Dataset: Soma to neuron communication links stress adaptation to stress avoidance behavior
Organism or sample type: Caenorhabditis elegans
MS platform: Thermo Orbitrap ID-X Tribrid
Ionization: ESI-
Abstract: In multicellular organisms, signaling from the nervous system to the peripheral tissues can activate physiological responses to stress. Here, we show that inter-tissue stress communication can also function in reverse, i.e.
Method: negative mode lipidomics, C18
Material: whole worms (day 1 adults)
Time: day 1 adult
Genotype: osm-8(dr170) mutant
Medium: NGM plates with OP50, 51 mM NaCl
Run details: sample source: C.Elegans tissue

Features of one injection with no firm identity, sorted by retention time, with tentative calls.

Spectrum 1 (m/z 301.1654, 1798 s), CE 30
{(226.6027, 31%) | (112.3902, 27%) | (87.0080, 28%) C3H3O3- | (59.0140, 100%) C2H3O2- | (58.5914, 34%)}
-> Composition C15H25O6-; not identified further. The spectrum may be mixed.

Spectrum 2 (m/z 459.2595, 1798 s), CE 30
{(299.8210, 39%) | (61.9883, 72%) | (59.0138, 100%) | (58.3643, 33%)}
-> Ion formula probably C23H39O9-. This scan alone may not settle the call. Much of the strong signal is not assigned to this ion. The spectrum may be mixed.

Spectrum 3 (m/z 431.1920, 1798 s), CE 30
{(314.0358, 35%) | (119.7404, 33%) | (105.3605, 33%) | (99.0448, 41%) C5H7O2- | (59.0138, 100%) C2H3O2- | (53.4834, 35%)}
-> Ion formula probably C20H31O10-. The spectrum may be mixed.

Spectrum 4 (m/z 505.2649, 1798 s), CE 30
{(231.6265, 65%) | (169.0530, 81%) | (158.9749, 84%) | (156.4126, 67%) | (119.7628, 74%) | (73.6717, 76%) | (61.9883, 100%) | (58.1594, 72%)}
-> Ion formula probably C24H41O11-. Another ion of the same compound would help confirm this. Much of the strong signal is not assigned to this ion. The spectrum may be mixed.

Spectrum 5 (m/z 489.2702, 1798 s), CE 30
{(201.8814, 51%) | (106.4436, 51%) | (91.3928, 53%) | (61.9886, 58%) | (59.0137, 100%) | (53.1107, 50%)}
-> Ion formula probably C24H41O10-. Another ion of the same compound would help confirm this. Much of the strong signal is not assigned to this ion. The spectrum may be mixed.

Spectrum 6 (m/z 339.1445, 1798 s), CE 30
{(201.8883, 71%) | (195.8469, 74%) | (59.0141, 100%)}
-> Ion C17H23O7-, likely [M-H]- of C17H24O7; structure open. The spectrum may be mixed.

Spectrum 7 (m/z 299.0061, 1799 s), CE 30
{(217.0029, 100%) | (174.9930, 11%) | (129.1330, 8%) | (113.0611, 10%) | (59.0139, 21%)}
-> Not annotated. The spectrum may be mixed.

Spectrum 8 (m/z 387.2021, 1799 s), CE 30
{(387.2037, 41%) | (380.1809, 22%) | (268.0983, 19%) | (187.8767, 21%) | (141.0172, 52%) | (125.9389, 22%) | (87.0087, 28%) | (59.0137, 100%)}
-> Ion formula probably C19H31O8-. This scan alone may not settle the call. The spectrum may be mixed.
